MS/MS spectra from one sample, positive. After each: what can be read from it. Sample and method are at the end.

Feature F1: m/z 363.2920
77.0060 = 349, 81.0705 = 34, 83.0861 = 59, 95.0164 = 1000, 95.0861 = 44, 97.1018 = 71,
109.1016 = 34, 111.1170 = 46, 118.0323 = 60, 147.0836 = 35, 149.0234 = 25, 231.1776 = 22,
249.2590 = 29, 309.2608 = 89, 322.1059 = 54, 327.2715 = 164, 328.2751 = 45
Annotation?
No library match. Candidate ion formulas, none certain: C20H43O3S+ 0.11. Precursor loses 2 H2O to 327.2715. By mass alone: 97.1018 C7H13+, 83.0861 C6H11+. RT = 448 s

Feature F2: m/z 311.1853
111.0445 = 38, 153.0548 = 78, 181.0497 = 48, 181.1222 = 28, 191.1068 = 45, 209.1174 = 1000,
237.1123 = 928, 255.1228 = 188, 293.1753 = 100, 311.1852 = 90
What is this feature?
Likely formula C17H26O5 ([M+H]+, ion C17H27O5+). Estimated probability 0.83. RT = 451 s.
Peak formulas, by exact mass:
  m/z 153.0548 C8H9O3+
  m/z 181.0497 C9H9O4+
  m/z 191.1068 C12H15O2+
  m/z 209.1174 C12H17O3+
  m/z 237.1123 C13H17O4+ (loss of C4H10O)
  m/z 255.1228 C13H19O5+ (loss of C4H8)
  m/z 293.1753 C17H25O4+ (loss of H2O)
  m/z 311.1852 C17H27O5+ (precursor)

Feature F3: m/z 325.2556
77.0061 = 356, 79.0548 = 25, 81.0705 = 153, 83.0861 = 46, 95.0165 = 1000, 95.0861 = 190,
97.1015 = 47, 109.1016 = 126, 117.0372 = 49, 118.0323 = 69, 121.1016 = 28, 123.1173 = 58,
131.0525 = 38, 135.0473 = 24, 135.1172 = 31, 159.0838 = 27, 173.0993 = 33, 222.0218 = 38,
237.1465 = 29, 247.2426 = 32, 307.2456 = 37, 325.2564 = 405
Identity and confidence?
Tentative composition C20H37OS+. Another ion of the same compound would help confirm this. RT = 452 s

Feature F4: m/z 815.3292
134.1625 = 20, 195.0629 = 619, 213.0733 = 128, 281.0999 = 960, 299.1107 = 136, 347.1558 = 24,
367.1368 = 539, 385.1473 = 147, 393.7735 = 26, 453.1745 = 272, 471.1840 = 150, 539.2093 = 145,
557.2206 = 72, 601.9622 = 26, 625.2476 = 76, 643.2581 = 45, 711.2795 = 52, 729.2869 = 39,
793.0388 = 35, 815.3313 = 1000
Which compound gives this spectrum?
[M+Na]+ of C36H56O19, probably CC(O)CC(=O)OC(C)CC(=O)OC(C)CC(=O)OC(C)CC(=O)OC(C)CC(=O)OC(C)CC(=O)OC(C)CC(=O)OC(C)CC(=O)OC(C)CC(=O)O. Estimated probability 0.79. RT = 453 s.
Candidates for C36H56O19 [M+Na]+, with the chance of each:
  CC(O)CC(=O)OC(C)CC(=O)OC(C)CC(=O)OC(C)CC(=O)OC(C)CC(=O)OC(C)CC(=O)OC(C)CC(=O)OC(C)CC(=O)OC(C)CC(=O)O 0.79
  none of these 0.21
Peak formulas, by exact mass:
  m/z 195.0629 C8H12NaO4+
  m/z 213.0733 C8H14NaO5+
  m/z 281.0999 C12H18NaO6+
  m/z 299.1107 C12H20NaO7+
  m/z 367.1368 C16H24NaO8+
  m/z 385.1473 C16H26NaO9+
  m/z 453.1745 C20H30NaO10+
  m/z 471.1840 C20H32NaO11+
  m/z 557.2206 C24H38NaO13+
  m/z 625.2476 C28H42NaO14+
  m/z 643.2581 C28H44NaO15+
  m/z 815.3313 C36H56NaO19+ (precursor)

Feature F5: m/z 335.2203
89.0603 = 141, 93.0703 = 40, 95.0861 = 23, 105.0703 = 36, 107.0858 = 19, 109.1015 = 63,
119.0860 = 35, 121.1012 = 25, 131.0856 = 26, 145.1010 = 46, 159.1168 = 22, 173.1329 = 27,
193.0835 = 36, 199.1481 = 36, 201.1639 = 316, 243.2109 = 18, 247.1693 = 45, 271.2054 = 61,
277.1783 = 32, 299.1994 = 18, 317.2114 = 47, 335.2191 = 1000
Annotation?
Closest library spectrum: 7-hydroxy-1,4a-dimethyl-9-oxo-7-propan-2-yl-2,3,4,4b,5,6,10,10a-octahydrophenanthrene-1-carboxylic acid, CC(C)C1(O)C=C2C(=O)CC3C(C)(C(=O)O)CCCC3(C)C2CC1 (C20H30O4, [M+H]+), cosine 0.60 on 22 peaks; too weak to name it. Candidate ion formulas, none certain: C20H31O4+ 0.82. Assuming C20H31O4+: fragments: 317.2114 C20H29O3+, 247.1693 C16H23O2+, 243.2109 C18H27+, 201.1639 C15H21+, 199.1481 C15H19+, 173.1329 C13H17+, 159.1168 C12H15+, 145.1010 C11H13+, 131.0856 C10H11+, 121.1012 C9H13+, 119.0860 C9H11+, 109.1015 C8H13+, 107.0858 C8H11+, 105.0703 C8H9+, 95.0861 C7H11+, 93.0703 C7H9+. Precursor loses H2O to 317.2114, CH2O2 + H2O to 271.2054. RT = 454 s

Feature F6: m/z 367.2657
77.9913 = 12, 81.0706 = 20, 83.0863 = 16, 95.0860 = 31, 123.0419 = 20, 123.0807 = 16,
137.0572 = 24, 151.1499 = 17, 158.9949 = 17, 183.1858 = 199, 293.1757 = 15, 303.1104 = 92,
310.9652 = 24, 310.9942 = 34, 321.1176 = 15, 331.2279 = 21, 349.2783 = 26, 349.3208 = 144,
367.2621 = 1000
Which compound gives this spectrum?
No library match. No confident formula. By mass alone: 123.0807 C8H11O+, 95.0860 C7H11+, 83.0863 C6H11+, 81.0706 C6H9+. RT = 457 s

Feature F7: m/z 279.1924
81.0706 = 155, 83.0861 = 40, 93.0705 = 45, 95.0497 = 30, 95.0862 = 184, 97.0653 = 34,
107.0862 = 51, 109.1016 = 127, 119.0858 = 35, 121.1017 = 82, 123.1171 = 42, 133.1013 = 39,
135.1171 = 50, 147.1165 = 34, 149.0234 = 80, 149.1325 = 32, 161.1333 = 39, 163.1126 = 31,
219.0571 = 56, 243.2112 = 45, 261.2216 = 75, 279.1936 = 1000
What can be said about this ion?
Tentative composition C15H28NaO3+. Estimated probability 0.79. RT = 458 s.
Peak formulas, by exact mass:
  m/z 81.0706 C6H9+
  m/z 83.0861 C6H11+
  m/z 93.0705 C7H9+
  m/z 95.0497 C6H7O+
  m/z 95.0862 C7H11+
  m/z 97.0653 C6H9O+
  m/z 107.0862 C8H11+
  m/z 109.1016 C8H13+
  m/z 119.0858 C9H11+
  m/z 121.1017 C9H13+
  m/z 123.1171 C9H15+
  m/z 133.1013 C10H13+
  m/z 135.1171 C10H15+
  m/z 147.1165 C11H15+
  m/z 149.1325 C11H17+
  m/z 161.1333 C12H17+
  m/z 279.1936 C15H28NaO3+ (precursor)

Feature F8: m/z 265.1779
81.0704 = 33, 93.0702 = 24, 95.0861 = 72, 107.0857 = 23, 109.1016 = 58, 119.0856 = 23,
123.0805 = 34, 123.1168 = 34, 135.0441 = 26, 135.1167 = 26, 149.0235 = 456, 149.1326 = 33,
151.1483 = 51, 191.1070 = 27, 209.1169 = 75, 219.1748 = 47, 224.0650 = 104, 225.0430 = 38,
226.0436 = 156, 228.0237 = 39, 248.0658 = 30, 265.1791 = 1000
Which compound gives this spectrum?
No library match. No confident formula. Precursor loses C4H8 to 209.1169. By mass alone: 151.1483 C11H19+, 135.1167 C10H15+, 123.1168 C9H15+, 109.1016 C8H13+, 95.0861 C7H11+, 81.0704 C6H9+. RT = 460 s

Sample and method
Acquired on: Q Exactive
Sample metadata: run type: blank
Title: Iron titration into siderophore standards - negative ionization
